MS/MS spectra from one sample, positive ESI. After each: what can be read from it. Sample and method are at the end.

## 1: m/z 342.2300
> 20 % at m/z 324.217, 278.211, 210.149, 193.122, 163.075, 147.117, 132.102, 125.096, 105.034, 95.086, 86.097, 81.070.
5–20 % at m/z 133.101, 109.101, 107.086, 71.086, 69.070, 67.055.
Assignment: Low-mass fragments fit 147.117 C11H15+, 133.101 C10H13+, 109.101 C8H13+, 107.086 C8H11+, 95.086 C7H11+, 86.097 C5H12N+, 81.070 C6H9+, 71.086 C5H11+, 69.070 C5H9+, 67.055 C5H7+. No formula scored well. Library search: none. RT 3.5 min.

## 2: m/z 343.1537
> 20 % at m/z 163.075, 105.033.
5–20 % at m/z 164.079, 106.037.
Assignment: [M+H]+ of C20H22O5; best candidate, uncertain: Di(propylene glycol) dibenzoate, CC(COCC(C)OC(=O)c1ccccc1)OC(=O)c1ccccc1. RT 4.2 min.
Peak assignments: 105.033 C7H5O+; 163.075 C10H11O2+
Possible structures for C20H22O5 [M+H]+ (probability): Di(propylene glycol) dibenzoate, CC(COCC(C)OC(=O)c1ccccc1)OC(=O)c1ccccc1, p=0.61; 2-(2-benzoyloxypropoxy)propyl benzoate, CC(COC(=O)c1ccccc1)OCC(C)OC(=O)c1ccccc1, p=0.11; 3-(3-benzoyloxypropoxy)propyl benzoate, O=C(OCCCOCCCOC(=O)c1ccccc1)c1ccccc1, p=0.10; 2-(1-benzoyloxypropan-2-yloxy)propyl benzoate, CC(COC(=O)c1ccccc1)OC(C)COC(=O)c1ccccc1, p=0.09; something else, p=0.09

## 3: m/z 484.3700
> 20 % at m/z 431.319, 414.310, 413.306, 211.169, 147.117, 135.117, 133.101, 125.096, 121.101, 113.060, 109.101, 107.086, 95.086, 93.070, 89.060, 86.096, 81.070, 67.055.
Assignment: Low-mass fragments fit 147.117 C11H15+, 135.117 C10H15+, 133.101 C10H13+, 121.101 C9H13+, 109.101 C8H13+, 107.086 C8H11+, 95.086 C7H11+, 93.070 C7H9+, 89.060 C4H9O2+, 86.096 C5H12N+, 81.070 C6H9+, 67.055 C5H7+. No formula scored well. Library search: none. RT 3.5 min.

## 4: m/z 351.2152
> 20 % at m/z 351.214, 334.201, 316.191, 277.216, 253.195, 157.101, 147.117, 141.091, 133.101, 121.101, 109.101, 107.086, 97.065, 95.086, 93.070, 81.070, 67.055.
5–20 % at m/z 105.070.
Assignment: Best ion formula, uncertain: C20H31O5+. A better scan would help confirm this. RT 2.8 min.
Peak assignments: 67.055 C5H7+; 81.070 C6H9+; 93.070 C7H9+; 95.086 C7H11+; 97.065 C6H9O+; 105.070 C8H9+; 107.086 C8H11+; 109.101 C8H13+; 121.101 C9H13+; 133.101 C10H13+; 141.091 C8H13O2+; 147.117 C11H15+; 157.101 C12H13+; 253.195 C19H25+ (loss of CH6O5); 277.216 C18H29O2+ (loss of C2H2O3); 351.214 C20H31O5+ precursor

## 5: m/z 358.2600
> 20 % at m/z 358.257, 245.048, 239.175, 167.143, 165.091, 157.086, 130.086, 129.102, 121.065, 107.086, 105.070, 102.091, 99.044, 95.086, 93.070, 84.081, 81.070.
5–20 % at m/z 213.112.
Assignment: Best ion formula, uncertain: C19H36NO5+. A better scan would help confirm this. RT 2.5 min.
Peak assignments: 81.070 C6H9+; 84.081 C5H10N+; 93.070 C7H9+; 95.086 C7H11+; 99.044 C5H7O2+; 102.091 C5H12NO+; 105.070 C8H9+; 107.086 C8H11+; 121.065 C8H9O+; 130.086 C6H12NO2+; 157.086 C8H13O3+; 165.091 C10H13O2+; 167.143 C11H19O+; 213.112 C11H17O4+; 358.257 C19H36NO5+ precursor

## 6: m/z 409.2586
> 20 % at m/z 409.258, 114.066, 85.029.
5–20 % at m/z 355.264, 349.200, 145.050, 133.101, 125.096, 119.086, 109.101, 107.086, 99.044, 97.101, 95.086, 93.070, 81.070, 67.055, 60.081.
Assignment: Best ion formula, uncertain: C21H38NaO6+. Another ion of the same compound would help confirm this. RT 3.4 min.
Peak assignments: 67.055 C5H7+; 81.070 C6H9+; 85.029 C4H5O2+; 93.070 C7H9+; 95.086 C7H11+; 97.101 C7H13+; 99.044 C5H7O2+; 107.086 C8H11+; 109.101 C8H13+; 119.086 C9H11+; 125.096 C8H13O+; 133.101 C10H13+; 145.050 C6H9O4+; 349.200 C18H30NaO5+ (loss of C3H8O); 409.258 C21H38NaO6+ precursor

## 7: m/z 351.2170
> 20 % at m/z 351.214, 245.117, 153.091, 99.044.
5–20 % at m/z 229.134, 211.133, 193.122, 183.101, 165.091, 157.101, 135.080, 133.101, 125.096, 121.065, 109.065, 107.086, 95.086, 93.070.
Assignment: The ion is C20H31O5+. A better scan would help confirm this. RT 2.6 min.
Peak assignments: 93.070 C7H9+; 95.086 C7H11+; 99.044 C5H7O2+; 107.086 C8H11+; 109.065 C7H9O+; 121.065 C8H9O+; 125.096 C8H13O+; 133.101 C10H13+; 135.080 C9H11O+; 153.091 C9H13O2+; 157.101 C12H13+; 165.091 C10H13O2+; 183.101 C10H15O3+; 193.122 C12H17O2+; 211.133 C12H19O3+; 351.214 C20H31O5+ precursor

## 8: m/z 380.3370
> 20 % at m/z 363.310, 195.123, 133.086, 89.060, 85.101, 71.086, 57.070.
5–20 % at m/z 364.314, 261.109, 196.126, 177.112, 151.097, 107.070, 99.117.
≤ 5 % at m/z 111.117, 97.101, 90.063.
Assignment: [M+NH4]+ of C20H42O5; probably 3,6,9,12-Tetraoxatetracosan-1-ol, CCCCCCCCCCCCOCCOCCOCCOCCO or a near isomer. RT 4.4 min.
Peak assignments: 57.070 C4H9+; 71.086 C5H11+; 85.101 C6H13+; 97.101 C7H13+; 99.117 C7H15+; 107.070 C4H11O3+; 111.117 C8H15+; 151.097 C6H15O4+; 195.123 C8H19O5+; 363.310 C20H43O5+ (loss of NH3)
Possible structures for C20H42O5 [M+NH4]+ (probability): 3,6,9,12-Tetraoxatetracosan-1-ol, CCCCCCCCCCCCOCCOCCOCCOCCO, p=0.78; 2-[2-[2-[2-(5-methylundecoxy)ethoxy]ethoxy]ethoxy]ethanol, CCCCCCC(C)CCCCOCCOCCOCCOCCO, p=0.05; something else, p=0.17

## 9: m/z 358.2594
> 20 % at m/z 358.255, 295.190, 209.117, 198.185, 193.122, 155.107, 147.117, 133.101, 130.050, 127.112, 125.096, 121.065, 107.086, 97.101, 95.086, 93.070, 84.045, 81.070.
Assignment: Best ion formula, uncertain: C19H36NO5+. A better scan would help confirm this. RT 2.8 min.
Peak assignments: 81.070 C6H9+; 93.070 C7H9+; 95.086 C7H11+; 97.101 C7H13+; 107.086 C8H11+; 121.065 C8H9O+; 125.096 C8H13O+; 127.112 C8H15O+; 133.101 C10H13+; 147.117 C11H15+; 155.107 C9H15O2+; 193.122 C12H17O2+; 198.185 C12H24NO+; 295.190 C17H27O4+ (loss of C2H9NO); 358.255 C19H36NO5+ precursor

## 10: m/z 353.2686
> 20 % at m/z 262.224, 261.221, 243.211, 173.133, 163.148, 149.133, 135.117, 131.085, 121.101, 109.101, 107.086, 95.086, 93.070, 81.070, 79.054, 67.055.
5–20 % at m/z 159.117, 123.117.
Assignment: A weak lead: MG 18:3, C21H36O4, [M+H]+. RT 3.9 min.
Peak assignments: 67.055 C5H7+; 79.054 C6H7+; 81.070 C6H9+; 93.070 C7H9+; 95.086 C7H11+; 107.086 C8H11+; 109.101 C8H13+; 121.101 C9H13+; 123.117 C9H15+; 131.085 C10H11+; 135.117 C10H15+; 149.133 C11H17+; 159.117 C12H15+; 163.148 C12H19+; 173.133 C13H17+; 243.211 C18H27+; 261.221 C18H29O+ (loss of C3H8O3)

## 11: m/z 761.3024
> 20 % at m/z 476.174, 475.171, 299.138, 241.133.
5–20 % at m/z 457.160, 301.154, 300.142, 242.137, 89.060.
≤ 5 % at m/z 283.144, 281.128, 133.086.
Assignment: Ion C39H45N4O12+, likely [M+H]+ of C39H44N4O12; structure open. RT 3.6 min.
Peak assignments: 89.060 C4H9O2+; 133.086 C6H13O3+; 241.133 C15H17N2O+; 281.128 C17H17N2O2+; 283.144 C17H19N2O2+; 299.138 C17H19N2O3+; 301.154 C17H21N2O3+; 457.160 C23H25N2O8+; 475.171 C23H27N2O9+
Possible structures for C39H44N4O12 [M+H]+ (probability): Bilirubin glucuronide, C=CC1=C(C)C(=Cc2[nH]c(Cc3[nH]c(C=C4NC(=O)C(C)=C4C=C)c(C)c3CCC(=O)O)c(CCC(=O)OC3OC(C(=O)O)C(O)C(O)C3O)c2C)NC1=O, p=0.25; mono(glucosyluronic acid)bilirubin, C=CC1=C(C)C(=Cc2[nH]c(Cc3[nH]c(C=C4NC(=O)C(C)=C4C=C)c(C)c3CCC(=O)OC3OC(C(=O)O)C(O)C(O)C3O)c(CCC(=O)O)c2C)NC1=O, p=0.21; C=CC1=C(C)C(=Cc2[nH]c(Cc3[nH]c(C=C4NC(=O)C(C)=C4C=C)c(C)c3CCC(=O)O)c(CCC(=O)OC3C(O)OC(C(=O)O)C(O)C3O)c2C)NC1=O, p=0.06; something else, p=0.48

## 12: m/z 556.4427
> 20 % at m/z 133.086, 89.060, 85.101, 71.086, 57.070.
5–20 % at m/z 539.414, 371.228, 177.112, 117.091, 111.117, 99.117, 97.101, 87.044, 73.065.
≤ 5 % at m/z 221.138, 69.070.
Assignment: [M+NH4]+ of C28H58O9; probably Octaethylene glycol monododecyl ether, CCCCCCCCCCCCOCCOCCOCCOCCOCCOCCOCCOCCO or a near isomer. Likely class: Organooxygen compounds. RT 4.4 min.
Peak assignments: 57.070 C4H9+; 69.070 C5H9+; 71.086 C5H11+; 73.065 C4H9O+; 85.101 C6H13+; 87.044 C4H7O2+; 89.060 C4H9O2+; 97.101 C7H13+; 99.117 C7H15+; 111.117 C8H15+; 117.091 C6H13O2+; 133.086 C6H13O3+; 177.112 C8H17O4+; 221.138 C10H21O5+; 371.228 C16H35O9+; 539.414 C28H59O9+ (loss of NH3)
Possible structures for C28H58O9 [M+NH4]+ (probability): Octaethylene glycol monododecyl ether, CCCCCCCCCCCCOCCOCCOCCOCCOCCOCCOCCOCCO, p=0.74; something else, p=0.26

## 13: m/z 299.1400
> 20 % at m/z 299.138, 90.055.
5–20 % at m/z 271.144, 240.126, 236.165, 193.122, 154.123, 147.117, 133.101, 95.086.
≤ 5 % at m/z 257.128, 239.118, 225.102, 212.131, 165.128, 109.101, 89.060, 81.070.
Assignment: Best ion formula, uncertain: C17H19N2O3+. A better scan would help confirm this. RT 3.0 min.
Peak assignments: 81.070 C6H9+; 90.055 C3H8NO2+; 95.086 C7H11+; 109.101 C8H13+; 133.101 C10H13+; 147.117 C11H15+; 212.131 C14H16N2+•; 225.102 C14H13N2O+ (loss of C3H6O2); 239.118 C15H15N2O+ (loss of C2H4O2); 240.126 C15H16N2O+•; 257.128 C15H17N2O2+ (loss of C2H2O); 271.144 C16H19N2O2+ (loss of CO); 299.138 C17H19N2O3+ precursor

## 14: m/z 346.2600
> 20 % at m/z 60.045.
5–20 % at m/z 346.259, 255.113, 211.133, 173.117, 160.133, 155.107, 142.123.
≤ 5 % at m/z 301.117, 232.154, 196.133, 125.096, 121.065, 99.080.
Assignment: Best ion formula, uncertain: C18H36NO5+. A better scan would help confirm this. RT 2.6 min.
Peak assignments: 99.080 C6H11O+; 121.065 C8H9O+; 125.096 C8H13O+; 155.107 C9H15O2+; 160.133 C8H18NO2+; 173.117 C9H17O3+; 232.154 C11H22NO4+; 346.259 C18H36NO5+ precursor

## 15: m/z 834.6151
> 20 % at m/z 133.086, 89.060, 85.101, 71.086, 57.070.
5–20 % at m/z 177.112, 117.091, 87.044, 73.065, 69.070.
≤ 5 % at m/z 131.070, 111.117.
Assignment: Ion C41H88NO15+, likely [M+NH4]+ of C41H84O15; structure open. RT 4.5 min.
Peak assignments: 57.070 C4H9+; 69.070 C5H9+; 71.086 C5H11+; 73.065 C4H9O+; 85.101 C6H13+; 87.044 C4H7O2+; 89.060 C4H9O2+; 111.117 C8H15+; 117.091 C6H13O2+; 131.070 C6H11O3+; 133.086 C6H13O3+; 177.112 C8H17O4+
Possible structures for C41H84O15 [M+NH4]+ (probability): CCCCCCCCCCCCCOCCOCCOCCOCCOCCOCCOCCOCCOCCOCCOCCOCCOCCOCCO, p=0.28; CC(C)CCCCCCCCCCOCCOCCOCCOCCOCCOCCOCCOCCOCCOCCOCCOCCOCCOCCO, p=0.06; something else, p=0.66

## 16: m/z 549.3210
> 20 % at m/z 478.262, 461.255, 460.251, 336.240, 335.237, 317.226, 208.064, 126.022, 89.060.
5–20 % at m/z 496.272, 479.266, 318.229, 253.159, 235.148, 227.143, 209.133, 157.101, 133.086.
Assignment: Best ion formula, uncertain: C26H49N2O8S+. Another ion of the same compound would help confirm this. RT 2.3 min.
Peak assignments: 89.060 C4H9O2+; 126.022 C2H8NO3S+; 133.086 C6H13O3+; 157.101 C12H13+; 208.064 C7H14NO4S+; 227.143 C16H19O+; 317.226 C16H33N2O2S+; 460.251 C26H38NO4S+ (loss of H11NO4); 478.262 C26H40NO5S+ (loss of H9NO3); 496.272 C26H42NO6S+ (loss of 2 H2O + NH3)

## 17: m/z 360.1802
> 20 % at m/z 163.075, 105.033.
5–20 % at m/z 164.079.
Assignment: [M+NH4]+ of C20H22O5; best candidate, uncertain: Di(propylene glycol) dibenzoate, CC(COCC(C)OC(=O)c1ccccc1)OC(=O)c1ccccc1. Likely class: Benzene and substituted derivatives. RT 4.3 min.
Peak assignments: 105.033 C7H5O+; 163.075 C10H11O2+
Possible structures for C20H22O5 [M+NH4]+ (probability): Di(propylene glycol) dibenzoate, CC(COCC(C)OC(=O)c1ccccc1)OC(=O)c1ccccc1, p=0.63; 2-(2-benzoyloxypropoxy)propyl benzoate, CC(COC(=O)c1ccccc1)OCC(C)OC(=O)c1ccccc1, p=0.14; 2-(1-benzoyloxypropan-2-yloxy)propyl benzoate, CC(COC(=O)c1ccccc1)OC(C)COC(=O)c1ccccc1, p=0.06; 3-(3-benzoyloxypropoxy)propyl benzoate, O=C(OCCCOCCCOC(=O)c1ccccc1)c1ccccc1, p=0.04; something else, p=0.13

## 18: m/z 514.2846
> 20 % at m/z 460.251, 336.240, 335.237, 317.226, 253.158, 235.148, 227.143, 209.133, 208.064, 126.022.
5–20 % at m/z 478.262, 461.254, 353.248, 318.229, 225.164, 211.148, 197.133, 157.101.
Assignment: [M+H]+ of C26H43NO7S; best candidate, uncertain: 7-oxo-taurodeoxycholate, CC(CCC(=O)NCCS(=O)(=O)O)C1CCC2C3C(=O)CC4CC(O)CCC4(C)C3CC(O)C12C. RT 2.3 min.
Peak assignments: 126.022 C2H8NO3S+; 157.101 C12H13+; 197.133 C15H17+; 208.064 C7H14NO4S+; 209.133 C16H17+; 211.148 C16H19+; 225.164 C17H21+; 227.143 C16H19O+; 235.148 C18H19+; 253.158 C18H21O+; 317.226 C24H29+; 335.237 C24H31O+; 353.248 C24H33O2+; 460.251 C26H38NO4S+ (loss of 3 H2O); 478.262 C26H40NO5S+ (loss of 2 H2O)
Possible structures for C26H43NO7S [M+H]+ (probability): 7-oxo-taurodeoxycholate, CC(CCC(=O)NCCS(=O)(=O)O)C1CCC2C3C(=O)CC4CC(O)CCC4(C)C3CC(O)C12C, p=0.53; something else, p=0.47

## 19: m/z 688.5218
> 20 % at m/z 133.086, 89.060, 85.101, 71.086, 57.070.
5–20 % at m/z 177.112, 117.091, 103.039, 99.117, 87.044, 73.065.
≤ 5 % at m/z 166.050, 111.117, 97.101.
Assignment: [M+NH4]+ of C34H70O12; a weak lead is CCCCCCCCCCCCOCCOCCOCCOCCOCCOCCOCCOCCOCCOCCOCCO or something close to it. RT 4.4 min.
Peak assignments: 57.070 C4H9+; 71.086 C5H11+; 73.065 C4H9O+; 85.101 C6H13+; 87.044 C4H7O2+; 89.060 C4H9O2+; 97.101 C7H13+; 99.117 C7H15+; 103.039 C4H7O3+; 111.117 C8H15+; 117.091 C6H13O2+; 133.086 C6H13O3+; 166.050 C8H8NO3+; 177.112 C8H17O4+
Possible structures for C34H70O12 [M+NH4]+ (probability): CCCCCCCCCCCCOCCOCCOCCOCCOCCOCCOCCOCCOCCOCCOCCO, p=0.56; something else, p=0.44

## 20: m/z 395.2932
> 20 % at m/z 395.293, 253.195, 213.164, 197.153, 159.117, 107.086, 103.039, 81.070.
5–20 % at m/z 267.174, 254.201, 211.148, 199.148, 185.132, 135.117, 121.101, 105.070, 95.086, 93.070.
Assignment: Best ion formula, uncertain: C27H39O2+. RT 3.2 min.
Peak assignments: 81.070 C6H9+; 93.070 C7H9+; 95.086 C7H11+; 105.070 C8H9+; 107.086 C8H11+; 121.101 C9H13+; 135.117 C10H15+; 159.117 C12H15+; 185.132 C14H17+; 197.153 C12H21O2+; 199.148 C15H19+; 211.148 C16H19+; 213.164 C16H21+; 253.195 C19H25+; 267.174 C19H23O+; 395.293 C27H39O2+ precursor

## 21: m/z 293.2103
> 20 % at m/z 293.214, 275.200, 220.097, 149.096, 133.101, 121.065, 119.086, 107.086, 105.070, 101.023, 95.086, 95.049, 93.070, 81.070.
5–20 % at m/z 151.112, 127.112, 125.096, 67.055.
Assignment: Ion C18H29O3+, likely [M+H]+ of C18H28O3; structure open. RT 2.9 min.
Peak assignments: 67.055 C5H7+; 81.070 C6H9+; 93.070 C7H9+; 95.049 C6H7O+; 95.086 C7H11+; 101.023 C4H5O3+; 105.070 C8H9+; 107.086 C8H11+; 119.086 C9H11+; 121.065 C8H9O+; 125.096 C8H13O+; 127.112 C8H15O+; 133.101 C10H13+; 149.096 C10H13O+; 151.112 C10H15O+; 275.200 C18H27O2+ (loss of H2O); 293.214 C18H29O3+ precursor

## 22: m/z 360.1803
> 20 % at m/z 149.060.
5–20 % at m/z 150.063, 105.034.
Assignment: Best ion formula, uncertain: C20H26NO5+. RT 3.9 min.
Peak assignments: 105.034 C7H5O+; 149.060 C9H9O2+

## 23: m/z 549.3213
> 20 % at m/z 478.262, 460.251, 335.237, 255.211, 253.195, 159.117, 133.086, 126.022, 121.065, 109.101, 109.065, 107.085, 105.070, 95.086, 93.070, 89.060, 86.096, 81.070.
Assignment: Best ion formula, uncertain: C26H49N2O8S+. Likely class: Steroids and steroid derivatives. A better scan would help confirm this. RT 2.6 min.
Peak assignments: 81.070 C6H9+; 86.096 C5H12N+; 89.060 C4H9O2+; 93.070 C7H9+; 95.086 C7H11+; 105.070 C8H9+; 107.085 C8H11+; 109.065 C7H9O+; 109.101 C8H13+; 121.065 C8H9O+; 126.022 C2H8NO3S+; 133.086 C6H13O3+; 159.117 C12H15+; 253.195 C19H25+; 255.211 C19H27+; 460.251 C26H38NO4S+ (loss of H11NO4); 478.262 C26H40NO5S+ (loss of H9NO3)

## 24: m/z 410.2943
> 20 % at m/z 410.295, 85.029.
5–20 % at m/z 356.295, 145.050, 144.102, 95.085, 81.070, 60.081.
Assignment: Low-mass fragments fit 95.085 C7H11+, 85.029 C4H5O2+, 81.070 C6H9+, 60.081 C3H10N+. No formula scored well. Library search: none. RT 3.4 min.

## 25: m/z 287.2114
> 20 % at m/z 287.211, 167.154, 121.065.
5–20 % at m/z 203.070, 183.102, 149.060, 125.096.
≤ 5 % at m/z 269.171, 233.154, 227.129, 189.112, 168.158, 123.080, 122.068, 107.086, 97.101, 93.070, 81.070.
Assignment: Best ion formula, uncertain: C18H27N2O+. RT 2.6 min.
Peak assignments: 81.070 C6H9+; 93.070 C7H9+; 97.101 C7H13+; 107.086 C8H11+; 121.065 C8H9O+; 123.080 C8H11O+; 125.096 C8H13O+; 167.154 C10H19N2+; 287.211 C18H27N2O+ precursor

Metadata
Source: Homo sapiens
Mass spectrometer: Q Exactive
Extract: ethanol-water (9:1)
Time: day 9
Material: feces
Method: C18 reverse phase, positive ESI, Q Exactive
Tags: SEED, untargeted metabolomics, fecal
